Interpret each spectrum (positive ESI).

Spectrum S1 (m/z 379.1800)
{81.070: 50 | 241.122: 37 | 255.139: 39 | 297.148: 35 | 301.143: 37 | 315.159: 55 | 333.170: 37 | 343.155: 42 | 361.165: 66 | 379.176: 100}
Reads as calcium adduct ion (CaC16H34NO4Cl+). Confidence 0.55. RT = 6.2 min

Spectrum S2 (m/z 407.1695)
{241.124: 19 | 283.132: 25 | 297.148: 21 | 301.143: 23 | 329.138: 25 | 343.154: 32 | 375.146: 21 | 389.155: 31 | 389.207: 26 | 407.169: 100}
C21H27O8+; most likely C21H26O8 as [M+H]+. No structure assigned. Confidence 0.75. RT = 6.2 min.
Annotated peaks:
- 283.132 C18H19O3+
- 297.148 C19H21O3+
- 301.143 C18H21O4+
- 329.138 C19H21O5+ (C2H6O3 lost)
- 343.154 C20H23O5+ (CH2O2 + H2O lost)
- 407.169 C21H27O8+ (precursor)

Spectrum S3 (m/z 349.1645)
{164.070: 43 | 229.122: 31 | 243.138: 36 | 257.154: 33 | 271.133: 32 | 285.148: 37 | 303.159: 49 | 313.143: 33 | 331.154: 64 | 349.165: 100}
C19H25O6+; most likely C19H24O6 as [M+H]+. No structure assigned. Confidence 0.85. RT = 6.3 min.
Annotated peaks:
- 229.122 C15H17O2+
- 243.138 C16H19O2+
- 257.154 C17H21O2+ (C2H4O4 lost)
- 271.133 C17H19O3+ (C2H6O3 lost)
- 285.148 C18H21O3+ (CH2O2 + H2O lost)
- 303.159 C18H23O4+ (CH2O2 lost)
- 313.143 C19H21O4+ (2 H2O lost)
- 331.154 C19H23O5+ (H2O lost)
- 349.165 C19H25O6+ (precursor)

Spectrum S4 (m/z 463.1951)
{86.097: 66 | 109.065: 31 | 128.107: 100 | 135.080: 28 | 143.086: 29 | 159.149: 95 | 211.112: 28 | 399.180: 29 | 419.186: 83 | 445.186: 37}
Mass differences fit H2O to 445.186, CH2O2 + H2O to 399.180. Fragments with one fitting formula: 159.149 C8H19N2O+, 143.086 C11H11+, 135.080 C9H11O+, 128.107 C7H14NO+, 109.065 C7H9O+, 86.097 C5H12N+. RT = 6.3 min

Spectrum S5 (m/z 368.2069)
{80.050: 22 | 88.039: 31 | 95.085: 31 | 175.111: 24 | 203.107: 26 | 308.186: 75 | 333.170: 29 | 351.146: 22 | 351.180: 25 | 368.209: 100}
Mass differences fit NH3 to 351.180, H2O + NH3 to 333.170, C2H4O2 to 308.186. Candidate ion formulas, none certain: C19H30NO6+, score 0.72. Under C19H30NO6+: assigned ions: 351.180 C19H27O6+, 333.170 C19H25O5+, 308.186 C17H26NO4+, 203.107 C13H15O2+, 175.111 C12H15O+, 95.085 C7H11+. RT = 6.3 min

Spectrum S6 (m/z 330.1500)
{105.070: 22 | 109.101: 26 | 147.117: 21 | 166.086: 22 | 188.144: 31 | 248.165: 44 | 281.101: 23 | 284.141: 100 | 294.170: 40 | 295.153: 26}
Fragments with one fitting formula: 166.086 C9H12NO2+, 147.117 C11H15+, 109.101 C8H13+, 105.070 C8H9+. RT = 6.3 min

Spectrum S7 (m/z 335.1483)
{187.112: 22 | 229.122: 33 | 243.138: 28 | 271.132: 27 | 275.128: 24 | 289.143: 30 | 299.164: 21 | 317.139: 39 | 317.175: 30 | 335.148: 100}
C18H23O6+; most likely C18H22O6 as [M+H]+. No structure assigned. Confidence 0.72. RT = 6.3 min.
Annotated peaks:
- 187.112 C13H15O+
- 229.122 C15H17O2+
- 243.138 C16H19O2+ (C2H4O4 lost)
- 271.132 C17H19O3+ (CH2O2 + H2O lost)
- 275.128 C16H19O4+ (C2H4O2 lost)
- 289.143 C17H21O4+ (CH2O2 lost)
- 317.139 C18H21O5+ (H2O lost)
- 335.148 C18H23O6+ (precursor)

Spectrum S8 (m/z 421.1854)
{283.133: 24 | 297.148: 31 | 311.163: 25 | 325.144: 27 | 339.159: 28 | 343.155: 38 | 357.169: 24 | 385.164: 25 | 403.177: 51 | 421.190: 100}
C22H29O8+; most likely C22H28O8 as [M+H]+. No structure assigned. Confidence 0.84. RT = 6.4 min.
Annotated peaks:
- 283.133 C18H19O3+
- 297.148 C19H21O3+
- 311.163 C20H23O3+
- 325.144 C20H21O4+ (C2H8O4 lost)
- 339.159 C21H23O4+ (CH6O4 lost)
- 343.155 C20H23O5+ (C2H6O3 lost)
- 357.169 C21H25O5+ (CH2O2 + H2O lost)
- 385.164 C22H25O6+ (2 H2O lost)
- 421.190 C22H29O8+ (precursor)
Ranked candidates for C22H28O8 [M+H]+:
- COC1=C(OC)C(=O)C2(C)C(C1)CC1OC(=O)CC3C(CO)=C(OC)C(=O)C2C13C 0.26
- CC(=O)OC1C(=O)OC2CC3C(C)=CC(=O)C(O)C3(C)C3C4OCC23C1C(C)C4O (in silico) 0.04
- something else 0.70

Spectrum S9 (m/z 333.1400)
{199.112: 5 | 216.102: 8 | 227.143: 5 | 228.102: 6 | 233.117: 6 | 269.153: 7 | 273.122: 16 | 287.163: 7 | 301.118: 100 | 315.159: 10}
Likely metal adduct ion. Confidence 0.57. RT = 6.4 min

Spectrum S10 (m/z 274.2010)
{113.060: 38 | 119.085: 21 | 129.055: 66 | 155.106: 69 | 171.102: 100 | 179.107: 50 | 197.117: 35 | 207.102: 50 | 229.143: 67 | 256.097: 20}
Tentative composition C14H28NO4+. A better scan would help confirm this. Confidence 0.74. RT = 6.4 min.
Annotated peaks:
- 113.060 C6H9O2+
- 119.085 C9H11+
- 129.055 C6H9O3+
- 155.106 C9H15O2+
- 171.102 C9H15O3+
- 179.107 C11H15O2+ (C3H13NO2 lost)
- 197.117 C11H17O3+ (C3H11NO lost)
- 229.143 C12H21O4+ (C2H7N lost)

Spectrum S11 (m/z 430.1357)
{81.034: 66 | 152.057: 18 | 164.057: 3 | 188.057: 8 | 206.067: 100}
Fragments with one fitting formula: 81.034 C5H5O+. RT = 6.4 min

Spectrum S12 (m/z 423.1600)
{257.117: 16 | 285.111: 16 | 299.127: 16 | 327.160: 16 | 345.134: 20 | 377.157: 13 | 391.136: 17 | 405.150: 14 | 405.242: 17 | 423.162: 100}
Reads as calcium adduct ion (CaC16H33NO7S+). A better scan would help confirm this. Confidence 0.80. RT = 6.5 min

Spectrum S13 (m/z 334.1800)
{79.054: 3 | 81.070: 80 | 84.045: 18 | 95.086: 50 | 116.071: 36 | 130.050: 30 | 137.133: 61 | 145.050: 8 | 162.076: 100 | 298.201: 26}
Fragments with one fitting formula: 162.076 C6H12NO4+, 145.050 C6H9O4+, 137.133 C10H17+, 130.050 C5H8NO3+, 116.071 C5H10NO2+, 95.086 C7H11+, 84.045 C4H6NO+, 81.070 C6H9+. Candidate ion formulas, none certain: C14H28N3O4S+, score 0.14. RT = 6.6 min

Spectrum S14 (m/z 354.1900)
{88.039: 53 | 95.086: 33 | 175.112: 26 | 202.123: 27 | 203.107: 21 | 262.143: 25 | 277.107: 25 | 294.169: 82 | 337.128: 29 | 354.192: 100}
C18H28NO6+; most likely C18H27NO6 as [M+H]+. No structure assigned. Likely class: Carboxylic acids and derivatives. Confidence 0.81. RT = 6.6 min.
Annotated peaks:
- 88.039 C3H6NO2+
- 95.086 C7H11+
- 175.112 C12H15O+
- 202.123 C13H16NO+
- 203.107 C13H15O2+
- 262.143 C15H20NO3+ (C3H8O3 lost)
- 277.107 C15H17O5+ (C3H11NO lost)
- 294.169 C16H24NO4+ (C2H4O2 lost)
- 354.192 C18H28NO6+ (precursor)
Ranked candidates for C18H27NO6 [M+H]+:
- COC(=O)CC1C(C(C)=CC=CC(C)C(=O)OC)CNC1C(=O)OC (in silico) 0.20
- something else 0.80

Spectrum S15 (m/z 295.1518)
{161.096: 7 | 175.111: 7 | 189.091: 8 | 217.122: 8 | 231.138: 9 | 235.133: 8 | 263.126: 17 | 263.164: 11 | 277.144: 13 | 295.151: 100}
C14H24NaO5+; most likely C14H24O5 as [M+Na]+. No structure assigned. Confidence 0.77. RT = 6.6 min.
Annotated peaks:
- 161.096 C11H13O+
- 175.111 C12H15O+
- 189.091 C12H13O2+
- 217.122 C14H17O2+ (H7NaO3 lost)
- 235.133 C14H19O3+ (H5NaO2 lost)
- 263.126 C13H20NaO4+ (CH4O lost)
- 295.151 C14H24NaO5+ (precursor)

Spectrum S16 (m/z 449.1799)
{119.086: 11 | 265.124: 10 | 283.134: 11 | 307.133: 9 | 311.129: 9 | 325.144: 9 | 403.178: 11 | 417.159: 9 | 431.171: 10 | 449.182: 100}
Tentative composition C23H29O9+. Confidence 0.90. RT = 6.7 min.
Annotated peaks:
- 119.086 C9H11+
- 283.134 C18H19O3+
- 307.133 C20H19O3+
- 311.129 C19H19O4+
- 325.144 C20H21O4+
- 431.171 C23H27O8+ (H2O lost)
- 449.182 C23H29O9+ (precursor)
Ranked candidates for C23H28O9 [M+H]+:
- COC(=O)C12OCC34C(CC5C(C)=CC(=O)CC5(C)C3CC1O)OC(=O)C(OC(C)=O)C24 (in silico) 0.06
- COC(=O)C12CC(O)C3C4(C)CC(=O)C=C(C)C4CC4OC(=O)C(OC(C)=O)C1C43CO2 (in silico) 0.05
- something else 0.89

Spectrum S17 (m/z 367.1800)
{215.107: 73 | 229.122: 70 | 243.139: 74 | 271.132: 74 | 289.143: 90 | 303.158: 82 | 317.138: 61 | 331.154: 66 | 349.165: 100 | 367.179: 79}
Reads as calcium adduct ion (CaC18H31O5+). Confidence 0.50. RT = 6.7 min

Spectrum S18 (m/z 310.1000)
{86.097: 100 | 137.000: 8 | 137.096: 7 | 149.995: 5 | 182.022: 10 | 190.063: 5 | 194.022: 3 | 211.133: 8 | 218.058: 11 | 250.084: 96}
Fragments with one fitting formula: 86.097 C5H12N+. RT = 6.7 min

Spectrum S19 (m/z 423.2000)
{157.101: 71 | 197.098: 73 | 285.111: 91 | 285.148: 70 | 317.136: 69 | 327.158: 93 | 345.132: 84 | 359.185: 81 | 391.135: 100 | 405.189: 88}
Tentative composition C22H31O8+. A better scan would help confirm this. Confidence 0.72. RT = 6.7 min.
Annotated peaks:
- 157.101 C12H13+
- 359.185 C21H27O5+ (CH2O2 + H2O lost)

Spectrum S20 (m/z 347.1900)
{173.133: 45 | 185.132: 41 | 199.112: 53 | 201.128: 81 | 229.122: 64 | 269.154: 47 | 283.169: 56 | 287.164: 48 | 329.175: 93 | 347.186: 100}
Reads as calcium adduct ion (CaC16H34NO2Cl+). Confidence 0.61. RT = 6.7 min

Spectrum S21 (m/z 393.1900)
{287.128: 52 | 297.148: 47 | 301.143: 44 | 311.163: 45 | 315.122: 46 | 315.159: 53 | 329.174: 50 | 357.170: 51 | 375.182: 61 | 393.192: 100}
Tentative composition C21H29O7+. Confidence 0.89. RT = 6.8 min.
Annotated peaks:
- 287.128 C17H19O4+
- 297.148 C19H21O3+ (C2H8O4 lost)
- 301.143 C18H21O4+ (C3H8O3 lost)
- 311.163 C20H23O3+ (CH6O4 lost)
- 315.122 C18H19O5+ (C3H10O2 lost)
- 315.159 C19H23O4+ (C2H6O3 lost)
- 329.174 C20H25O4+ (CH2O2 + H2O lost)
- 357.170 C21H25O5+ (2 H2O lost)
- 393.192 C21H29O7+ (precursor)
Ranked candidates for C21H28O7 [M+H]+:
- COC1=C(C)C2CC(=O)OC3C(O)C4C(C)CC(O)C(=O)C4(C)C(C1=O)C23C 0.07
- Nothospondin, COC1=C(C)C2CC(=O)OC3CC4C(C)C(O)C(O)C(=O)C4(C)C(C1=O)C32C 0.06
- something else 0.87

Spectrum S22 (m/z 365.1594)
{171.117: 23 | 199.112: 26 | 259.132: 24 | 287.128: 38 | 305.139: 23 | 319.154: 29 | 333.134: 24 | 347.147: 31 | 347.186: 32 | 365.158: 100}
C19H25O7+; most likely C19H24O7 as [M+H]+. No structure assigned. Confidence 0.87. RT = 6.8 min.
Annotated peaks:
- 171.117 C13H15+
- 199.112 C14H15O+
- 259.132 C16H19O3+
- 287.128 C17H19O4+ (C2H6O3 lost)
- 305.139 C17H21O5+ (C2H4O2 lost)
- 319.154 C18H23O5+ (CH2O2 lost)
- 333.134 C18H21O6+ (CH4O lost)
- 365.158 C19H25O7+ (precursor)

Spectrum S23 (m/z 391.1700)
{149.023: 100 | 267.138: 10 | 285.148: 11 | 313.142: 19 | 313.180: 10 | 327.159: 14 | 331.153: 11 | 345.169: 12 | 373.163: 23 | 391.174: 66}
Unassigned. RT = 6.8 min

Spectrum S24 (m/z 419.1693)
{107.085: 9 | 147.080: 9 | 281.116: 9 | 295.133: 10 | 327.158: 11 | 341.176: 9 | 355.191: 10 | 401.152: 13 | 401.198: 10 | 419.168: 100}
Ion formula C22H27O8+; adduct and structure open. A better scan would help confirm this. Confidence 0.90. RT = 6.8 min.
Annotated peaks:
- 107.085 C8H11+
- 147.080 C10H11O+
- 295.133 C19H19O3+
- 327.158 C20H23O4+ (C2H4O4 lost)
- 341.176 C21H25O4+ (CH2O4 lost)
- 419.168 C22H27O8+ (precursor)

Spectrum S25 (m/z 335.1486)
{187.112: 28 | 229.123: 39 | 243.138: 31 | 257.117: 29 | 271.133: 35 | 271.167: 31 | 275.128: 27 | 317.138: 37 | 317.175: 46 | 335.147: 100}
C18H23O6+; most likely C18H22O6 as [M+H]+. No structure assigned. Confidence 0.73. RT = 6.8 min.
Annotated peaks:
- 187.112 C13H15O+
- 229.123 C15H17O2+
- 243.138 C16H19O2+ (C2H4O4 lost)
- 257.117 C16H17O3+ (C2H6O3 lost)
- 271.133 C17H19O3+ (CH2O2 + H2O lost)
- 275.128 C16H19O4+ (C2H4O2 lost)
- 317.138 C18H21O5+ (H2O lost)
- 335.147 C18H23O6+ (precursor)

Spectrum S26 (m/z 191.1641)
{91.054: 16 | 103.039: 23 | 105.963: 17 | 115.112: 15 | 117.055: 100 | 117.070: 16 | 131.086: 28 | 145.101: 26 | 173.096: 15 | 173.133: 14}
Tentative composition C10H23O3+. Much of the strong signal is not assigned to this ion. RT = 6.9 min

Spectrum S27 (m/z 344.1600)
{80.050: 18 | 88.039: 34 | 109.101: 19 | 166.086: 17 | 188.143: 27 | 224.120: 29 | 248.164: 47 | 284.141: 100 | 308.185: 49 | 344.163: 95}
Fragments with one fitting formula: 109.101 C8H13+, 88.039 C3H6NO2+, 80.050 C5H6N+. RT = 6.9 min

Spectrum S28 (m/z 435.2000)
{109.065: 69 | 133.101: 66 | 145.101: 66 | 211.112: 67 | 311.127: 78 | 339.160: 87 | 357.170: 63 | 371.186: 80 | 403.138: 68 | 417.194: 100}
Tentative composition C23H31O8+. A better scan would help confirm this. Confidence 0.87. RT = 6.9 min.
Annotated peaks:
- 109.065 C7H9O+
- 133.101 C10H13+
- 211.112 C15H15O+
- 339.160 C21H23O4+ (C2H8O4 lost)
- 357.170 C21H25O5+ (C2H6O3 lost)
- 371.186 C22H27O5+ (CH2O2 + H2O lost)

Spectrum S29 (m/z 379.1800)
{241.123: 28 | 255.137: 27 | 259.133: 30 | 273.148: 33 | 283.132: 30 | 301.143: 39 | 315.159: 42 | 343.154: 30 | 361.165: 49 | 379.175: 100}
Reads as calcium adduct ion (CaC16H34NO4Cl+). Confidence 0.55. RT = 6.9 min

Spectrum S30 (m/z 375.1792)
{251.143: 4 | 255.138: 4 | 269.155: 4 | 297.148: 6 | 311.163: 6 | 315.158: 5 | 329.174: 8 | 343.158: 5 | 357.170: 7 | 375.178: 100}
C19H28NaO6+; most likely C19H28O6 as [M+Na]+. No structure assigned. Another ion of the same compound would help confirm this. Confidence 0.81. RT = 6.9 min.
Annotated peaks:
- 251.143 C18H19O+
- 255.138 C17H19O2+
- 269.155 C18H21O2+
- 297.148 C19H21O3+ (H7NaO3 lost)
- 375.178 C19H28NaO6+ (precursor)

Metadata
Source given for the study: environmental samples
Mass spectrometer: Q Exactive
Run details: latitude and longitude as deposited: 34.85 N, 121.55 W; method: C18 reverse phase, positive ESI, Q Exactive; material: seawater dissolved organic matter; extract: PPL solid-phase extraction, methanol elution
Project: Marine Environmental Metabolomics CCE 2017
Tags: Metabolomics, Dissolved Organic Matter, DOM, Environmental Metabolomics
